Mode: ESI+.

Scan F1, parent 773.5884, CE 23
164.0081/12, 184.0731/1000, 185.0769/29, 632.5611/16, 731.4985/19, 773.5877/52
Best ion formula, uncertain: C43H83NO8P+. Retention 7.9 min.

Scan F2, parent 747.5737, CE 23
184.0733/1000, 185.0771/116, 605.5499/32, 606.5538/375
Neutral losses: C2H8NO4P to 606.5538. Ion formula C41H81NO8P+; adduct and structure open. What was isolated is the M+1 isotope of that ion. Confidence 0.98. The spectrum may be mixed. Retention 7.9 min.

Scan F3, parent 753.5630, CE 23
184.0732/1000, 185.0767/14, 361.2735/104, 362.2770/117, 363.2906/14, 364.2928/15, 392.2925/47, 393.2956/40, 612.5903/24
Ion formula C43H79NO7P+; adduct and structure open. What was isolated is the M+1 isotope of that ion. Confidence 0.98. The spectrum may be mixed. Retention 7.9 min.

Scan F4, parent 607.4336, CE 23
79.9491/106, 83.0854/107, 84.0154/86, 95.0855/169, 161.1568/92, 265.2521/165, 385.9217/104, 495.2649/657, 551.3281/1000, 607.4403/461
Best ion formula, uncertain: C34H64KO6+. This ion alone may not settle the call. Retention 7.9 min.

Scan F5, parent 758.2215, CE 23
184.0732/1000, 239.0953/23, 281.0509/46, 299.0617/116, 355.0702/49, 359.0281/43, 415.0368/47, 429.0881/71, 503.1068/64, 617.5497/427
Likely siloxane background ion. A better scan would help confirm this. Confidence 0.93. The spectrum may be mixed. Retention 7.9 min.

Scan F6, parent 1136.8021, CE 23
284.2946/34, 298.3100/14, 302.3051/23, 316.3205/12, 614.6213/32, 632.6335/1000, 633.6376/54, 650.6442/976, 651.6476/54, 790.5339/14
[M+H]+ of C60H113NO18; a weak lead is iGb3Cer d18:0/24:1, CCCCCCCCC=CCCCCCCCCCCCCCC(=O)NC(COC1OC(CO)C(OC2OC(CO)C(O)C(OC3OC(CO)C(O)C(O)C3O)C2O)C(O)C1O)C(O)CCCCCCCCCCCCCCC or something close to it. Class: Sphingolipids. Confidence 0.53. Retention 7.9 min.
Candidates for C60H113NO18 [M+H]+, with the chance of each: iGb3Cer d18:0/24:1, CCCCCCCCC=CCCCCCCCCCCCCCC(=O)NC(COC1OC(CO)C(OC2OC(CO)C(O)C(OC3OC(CO)C(O)C(O)C3O)C2O)C(O)C1O)C(O)CCCCCCCCCCCCCCC (35%); Gb3Cer d18:0/24:1, CCCCCCCCC=CCCCCCCCCCCCCCC(=O)NC(COC1OC(CO)C(OC2OC(CO)C(OC3OC(CO)C(O)C(O)C3O)C(O)C2O)C(O)C1O)C(O)CCCCCCCCCCCCCCC (32%); other (33%)

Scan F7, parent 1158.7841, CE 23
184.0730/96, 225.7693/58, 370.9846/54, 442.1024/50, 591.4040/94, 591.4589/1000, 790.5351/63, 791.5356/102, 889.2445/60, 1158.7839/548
Ion formula C60H113NNaO18+; adduct and structure open. This ion alone may not settle the call. Much of the strong signal is not assigned to this ion. Retention 7.9 min.

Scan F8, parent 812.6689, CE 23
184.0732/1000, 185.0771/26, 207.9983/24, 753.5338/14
Likely the lipid SM 42:3;O2 (C47H91N2O6P, [M+H]+). What was isolated is the M+1 isotope of that ion. Confidence 0.87. The spectrum may be mixed. Retention 8.0 min.

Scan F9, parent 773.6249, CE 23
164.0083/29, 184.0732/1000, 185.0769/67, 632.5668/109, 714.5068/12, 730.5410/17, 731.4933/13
Likely the lipid PC O-36:2 (C44H86NO7P, [M+H]+). What was isolated is the M+1 isotope of that ion. Confidence 0.90. Retention 8.0 min.

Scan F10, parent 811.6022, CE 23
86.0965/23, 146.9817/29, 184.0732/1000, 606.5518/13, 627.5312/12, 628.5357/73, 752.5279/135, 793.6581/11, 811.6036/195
Ion formula C44H86NNaO8P+; adduct and structure open. What was isolated is the M+1 isotope of that ion. Confidence 0.93. The spectrum may be mixed. Retention 8.0 min.

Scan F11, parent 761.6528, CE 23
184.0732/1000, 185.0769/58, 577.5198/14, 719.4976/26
C43H90N2O6P+; most likely C43H89N2O6P as [M+H]+. No structure assigned. Confidence 0.86. The spectrum may be mixed. Retention 8.0 min.

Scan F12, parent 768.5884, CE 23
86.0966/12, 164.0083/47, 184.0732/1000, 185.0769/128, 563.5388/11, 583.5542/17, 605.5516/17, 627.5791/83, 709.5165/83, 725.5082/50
Likely the lipid PC O-36:4 (C44H82NO7P, [M+H]+). A better scan would help confirm this. Confidence 0.83. The spectrum may be mixed. Retention 8.0 min.

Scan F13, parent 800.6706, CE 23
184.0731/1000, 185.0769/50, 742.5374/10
Likely the lipid SM 41:2;O2 (C46H91N2O6P, [M+H]+). What was isolated is the M+1 isotope of that ion. Confidence 0.83. The spectrum may be mixed. Retention 8.0 min.

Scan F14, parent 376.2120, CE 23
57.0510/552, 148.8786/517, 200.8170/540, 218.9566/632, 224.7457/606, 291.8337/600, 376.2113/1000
Ion formula C21H30NO5+; adduct and structure open. This ion alone may not settle the call. Much of the strong signal is not assigned to this ion. Retention 8.0 min.

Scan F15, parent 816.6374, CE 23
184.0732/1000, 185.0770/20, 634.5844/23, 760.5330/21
Tentatively the lipid PC 38:2 (C46H88NO8P, [M+H]+). What was isolated is the M+2 isotope of that ion. Confidence 0.70. Retention 8.1 min.

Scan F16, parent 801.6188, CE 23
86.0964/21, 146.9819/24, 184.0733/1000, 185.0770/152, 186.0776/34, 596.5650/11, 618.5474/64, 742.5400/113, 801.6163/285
Best ion formula, uncertain: C45H87NO8P+. Retention 8.1 min.

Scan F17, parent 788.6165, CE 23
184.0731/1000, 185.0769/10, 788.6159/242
Lipid PC 36:1 (C44H86NO8P, [M+H]+); chains and positions are not fixed. Confidence 0.95. Retention 8.1 min.

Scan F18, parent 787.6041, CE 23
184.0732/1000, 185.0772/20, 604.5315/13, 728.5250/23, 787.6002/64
Ion formula C44H85NO8P+; adduct and structure open. What was isolated is the M+1 isotope of that ion. Confidence 0.98. The spectrum may be mixed. Retention 8.1 min.

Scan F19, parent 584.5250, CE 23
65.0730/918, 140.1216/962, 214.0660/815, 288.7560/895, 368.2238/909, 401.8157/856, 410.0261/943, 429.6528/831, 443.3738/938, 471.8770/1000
Ion formula C35H70NO5+; adduct and structure open. A better scan would help confirm this. Much of the strong signal is not assigned to this ion. Retention 8.1 min.

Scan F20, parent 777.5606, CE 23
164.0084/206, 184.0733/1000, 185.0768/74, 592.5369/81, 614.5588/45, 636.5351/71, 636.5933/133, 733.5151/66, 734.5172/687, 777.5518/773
Best ion formula, uncertain: C45H79NO7P+. What was isolated is the M+1 isotope of that ion. Retention 8.1 min.

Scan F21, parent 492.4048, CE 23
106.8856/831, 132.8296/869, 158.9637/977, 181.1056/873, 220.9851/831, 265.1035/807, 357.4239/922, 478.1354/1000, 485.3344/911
Best ion formula, uncertain: C30H54NO4+. A better scan would help confirm this. Much of the strong signal is not assigned to this ion. Retention 8.1 min.

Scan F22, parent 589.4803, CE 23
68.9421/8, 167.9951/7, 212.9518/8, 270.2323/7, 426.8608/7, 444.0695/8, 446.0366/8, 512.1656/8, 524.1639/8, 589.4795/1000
Best ion formula, uncertain: C35H66NaO5+. This ion alone may not settle the call. Retention 8.1 min.

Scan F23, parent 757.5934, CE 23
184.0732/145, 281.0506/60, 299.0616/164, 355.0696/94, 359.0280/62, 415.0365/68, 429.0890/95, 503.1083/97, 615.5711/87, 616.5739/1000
Neutral losses: C2H8NO4P to 616.5739. Best ion formula, uncertain: C43H83NO7P+. What was isolated is the M+1 isotope of that ion. Retention 8.1 min.

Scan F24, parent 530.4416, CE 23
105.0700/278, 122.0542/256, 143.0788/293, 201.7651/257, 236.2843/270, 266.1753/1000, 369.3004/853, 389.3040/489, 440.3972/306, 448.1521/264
Ion formula C30H60NO6+; adduct and structure open. A better scan would help confirm this. Retention 8.2 min.

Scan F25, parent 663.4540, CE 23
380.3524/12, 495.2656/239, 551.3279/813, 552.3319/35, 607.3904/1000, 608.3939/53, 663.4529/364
Neutral losses: C4H8 to 607.3904. Likely Tris(2,4-di-tert-butylphenyl)phosphate, CC(C)(C)c1ccc(OP(=O)(Oc2ccc(C(C)(C)C)cc2C(C)(C)C)Oc2ccc(C(C)(C)C)cc2C(C)(C)C)c(C(C)(C)C)c1 (C42H63O4P, [M+H]+). Confidence 0.78. Retention 8.2 min.
Candidates for C42H63O4P [M+H]+, with the chance of each: Tris(2,4-di-tert-butylphenyl)phosphate, CC(C)(C)c1ccc(OP(=O)(Oc2ccc(C(C)(C)C)cc2C(C)(C)C)Oc2ccc(C(C)(C)C)cc2C(C)(C)C)c(C(C)(C)C)c1 (78%); other (22%)

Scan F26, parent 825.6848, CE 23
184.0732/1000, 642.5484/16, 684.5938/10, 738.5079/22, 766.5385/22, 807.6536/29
Best ion formula, uncertain: C48H94N2O6P+. Confidence 0.66. Retention 8.2 min.

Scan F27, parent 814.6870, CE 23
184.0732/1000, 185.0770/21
Likely the lipid SM 42:2;O2 (C47H93N2O6P, [M+H]+). What was isolated is the M+1 isotope of that ion. Confidence 0.83. The spectrum may be mixed. Retention 8.2 min.

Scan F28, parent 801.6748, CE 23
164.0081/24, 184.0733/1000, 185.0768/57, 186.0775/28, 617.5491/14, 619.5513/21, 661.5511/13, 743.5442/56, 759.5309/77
Lipid SM 41:2;O2 (C46H91N2O6P, [M+H]+); chains and positions are not fixed. What was isolated is the M+2 isotope of that ion. Confidence 0.93. Retention 8.2 min.

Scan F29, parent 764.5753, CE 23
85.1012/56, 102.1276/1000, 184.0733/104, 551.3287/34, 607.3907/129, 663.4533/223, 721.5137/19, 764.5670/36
Unassigned. Retention 8.2 min.

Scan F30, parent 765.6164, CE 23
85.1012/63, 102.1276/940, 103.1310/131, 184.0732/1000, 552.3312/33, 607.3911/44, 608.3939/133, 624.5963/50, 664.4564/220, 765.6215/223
No confident match or formula. The spectrum may be mixed. Retention 8.2 min.

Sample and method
Source: Homo sapiens
Mass spectrometer: Thermo Orbitrap Exploris 240
Sample: strain: HFF-hTERT fibroblasts; material: cultured fibroblast cells; time: 72 hours post infection; treatment: mock infection; sample source: Primary human fibroblast cells (HFF)
Data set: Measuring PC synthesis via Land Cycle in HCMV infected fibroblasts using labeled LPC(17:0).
